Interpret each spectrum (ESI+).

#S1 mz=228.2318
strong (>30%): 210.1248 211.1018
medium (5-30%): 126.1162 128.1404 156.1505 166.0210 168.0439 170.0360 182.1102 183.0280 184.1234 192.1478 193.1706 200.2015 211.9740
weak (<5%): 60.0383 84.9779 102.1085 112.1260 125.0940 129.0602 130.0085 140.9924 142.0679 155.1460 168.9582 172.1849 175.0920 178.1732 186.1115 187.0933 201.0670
Ion formula probably C14H30NO+. Some main peaks are unassigned, so the spectrum may be mixed. Observed at 1026 s.

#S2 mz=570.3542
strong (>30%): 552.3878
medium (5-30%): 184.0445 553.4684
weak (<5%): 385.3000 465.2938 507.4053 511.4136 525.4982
The ion is C30H53NO7P+. This scan alone may not settle the call. Some main peaks are unassigned, so the spectrum may be mixed. Observed at 1029 s.

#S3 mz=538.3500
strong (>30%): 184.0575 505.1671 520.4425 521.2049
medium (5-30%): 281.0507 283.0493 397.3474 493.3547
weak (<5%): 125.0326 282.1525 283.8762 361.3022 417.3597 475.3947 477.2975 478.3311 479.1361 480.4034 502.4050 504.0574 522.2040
The ion is C26H53NO8P+. This scan alone may not settle the call. Some main peaks are unassigned, so the spectrum may be mixed. Observed at 1121 s.

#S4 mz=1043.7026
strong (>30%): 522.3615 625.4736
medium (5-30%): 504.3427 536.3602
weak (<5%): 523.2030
The ion is C52H105N2O14P2+. This scan alone may not settle the call. Some main peaks are unassigned, so the spectrum may be mixed. Observed at 1129 s.

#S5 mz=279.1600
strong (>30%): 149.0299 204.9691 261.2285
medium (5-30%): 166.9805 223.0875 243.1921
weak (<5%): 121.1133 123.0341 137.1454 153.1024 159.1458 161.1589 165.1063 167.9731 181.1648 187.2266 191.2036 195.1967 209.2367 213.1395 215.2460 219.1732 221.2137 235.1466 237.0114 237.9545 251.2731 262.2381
Ion formula probably C16H23O4+. This scan alone may not settle the call. Some main peaks are unassigned, so the spectrum may be mixed. Observed at 1147 s.

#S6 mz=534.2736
strong (>30%): 433.1559 [C28H21N2O3+]
medium (5-30%): 478.1703 489.0671
Ion formula probably C34H36N3O3+. Observed at 1150 s.

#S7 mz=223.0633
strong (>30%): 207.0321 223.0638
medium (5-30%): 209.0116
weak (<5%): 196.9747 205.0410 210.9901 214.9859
Reads as siloxane background ion. Observed at 1160 s.

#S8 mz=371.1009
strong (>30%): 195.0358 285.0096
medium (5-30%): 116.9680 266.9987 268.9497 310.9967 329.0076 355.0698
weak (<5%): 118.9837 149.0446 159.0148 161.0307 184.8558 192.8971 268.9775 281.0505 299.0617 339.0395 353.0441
Reads as siloxane background ion. Observed at 1179 s.

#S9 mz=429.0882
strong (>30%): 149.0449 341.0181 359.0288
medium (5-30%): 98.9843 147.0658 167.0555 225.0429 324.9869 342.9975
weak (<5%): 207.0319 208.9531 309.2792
Reads as siloxane background ion. Observed at 1196 s.

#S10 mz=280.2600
strong (>30%): 245.2263 [C18H29+] 263.2369 [C18H31O+] 280.2635 [C18H34NO+ (precursor)]
medium (5-30%): 95.0857 [C7H11+] 109.1013 [C8H13+] 114.0915 [C6H12NO+] 121.1012 [C9H13+] 123.1170 [C9H15+] 128.1070 [C7H14NO+] 149.1324 [C11H17+] 151.1481 [C11H19+] 163.1481 [C12H19+] 165.1636 [C12H21+]
weak (<5%): 97.1012 [C7H13+] 100.0758 [C5H10NO+] 107.0857 111.1169 119.0857 133.1013 [C10H13+] 135.1166 [C10H15+] 137.1321 [C10H17+] 139.1113 142.1227 [C8H16NO+] 147.1168 [C11H15+] 151.1114 156.1379 [C9H18NO+] 161.1322 167.1435 170.1539 [C10H20NO+] 175.1479 179.1426 179.1793 [C13H23+] 184.1698 [C11H22NO+] 189.1633 198.1853 [C12H24NO+] 265.0195
Ion formula probably C18H34NO+. Observed at 1201 s.

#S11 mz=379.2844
strong (>30%): 203.1791 [C15H23+] 269.2262 [C20H29+] 287.2368 [C20H31O+] 379.2840 [C23H39O4+ (precursor)]
medium (5-30%): 95.0856 [C7H11+] 107.0855 [C8H11+] 109.1012 [C8H13+] 119.0855 [C9H11+] 121.1011 [C9H13+] 133.1011 [C10H13+] 135.1168 [C10H15+] 147.1167 [C11H15+] 161.1323 [C12H17+] 171.1165 [C13H15+] 175.1479 [C13H19+] 177.1636 [C13H21+] 185.1324 [C14H17+] 187.1478 [C14H19+] 189.1272 [C13H17O+] 189.1635 [C14H21+] 191.1795 [C14H23+] 199.1480 [C15H19+] 203.1431 [C14H19O+] 245.2261 [C18H29+] 259.2418 [C19H31+] 305.2472 [C20H33O2+] 361.2748 [C23H37O3+]
weak (<5%): 123.1166 131.0855 [C10H11+] 145.1011 149.1324 163.1481 [C12H19+] 173.1323 [C13H17+] 175.1117 [C12H15O+] 213.1638 221.1536 [C14H21O2+]
C23H39O4+; most likely C23H38O4 as [M+H]+. No structure assigned. Likely class: Glycerolipids. Observed at 1205 s.

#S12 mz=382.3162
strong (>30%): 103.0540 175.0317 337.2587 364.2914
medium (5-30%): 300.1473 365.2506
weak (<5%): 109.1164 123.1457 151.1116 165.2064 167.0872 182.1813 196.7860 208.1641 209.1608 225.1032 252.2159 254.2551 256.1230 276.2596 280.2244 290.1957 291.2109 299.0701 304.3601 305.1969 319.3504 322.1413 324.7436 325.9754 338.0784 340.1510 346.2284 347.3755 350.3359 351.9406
Precursor loses C2H7N to 337.2587. Fragments with one fitting formula: 103.0540 C8H7+. Observed at 1211 s.

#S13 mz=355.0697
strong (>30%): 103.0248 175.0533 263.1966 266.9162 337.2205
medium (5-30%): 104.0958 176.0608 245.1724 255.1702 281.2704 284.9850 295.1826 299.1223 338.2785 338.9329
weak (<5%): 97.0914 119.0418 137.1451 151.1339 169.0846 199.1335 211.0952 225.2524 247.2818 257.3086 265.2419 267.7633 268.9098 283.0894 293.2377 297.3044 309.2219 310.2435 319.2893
Reads as siloxane background ion. This scan alone may not settle the call. Observed at 1250 s.

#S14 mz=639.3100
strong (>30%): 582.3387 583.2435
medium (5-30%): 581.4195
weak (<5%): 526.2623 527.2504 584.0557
Not annotated. Observed at 1283 s.

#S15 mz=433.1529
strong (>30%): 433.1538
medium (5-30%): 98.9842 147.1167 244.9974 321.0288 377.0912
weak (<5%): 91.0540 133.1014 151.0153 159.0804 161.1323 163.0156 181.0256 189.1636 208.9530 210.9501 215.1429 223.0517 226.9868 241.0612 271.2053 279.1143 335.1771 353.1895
Precursor loses C4H8 to 377.0912. Fragments with one fitting formula: 147.1167 C11H15+. Formula candidates: C24H27NaO4P+, score 0.09. Observed at 1312 s.

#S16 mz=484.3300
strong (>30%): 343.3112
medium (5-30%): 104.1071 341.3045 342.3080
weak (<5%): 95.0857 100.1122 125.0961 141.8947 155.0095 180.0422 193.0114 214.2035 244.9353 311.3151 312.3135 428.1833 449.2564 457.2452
Precursor loses C2H8NO4P to 343.3112. Fragments with one fitting formula: 104.1071 C5H14NO+. Observed at 1383 s.

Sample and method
Organism or sample type: Mus musculus
Mass spectrometer: LTQ Orbitrap Velos
Material: lung
Time: 7 days
Method: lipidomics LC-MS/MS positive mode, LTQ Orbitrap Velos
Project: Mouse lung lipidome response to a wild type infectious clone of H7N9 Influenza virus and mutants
Tags: omics, lipidomics, H7N9
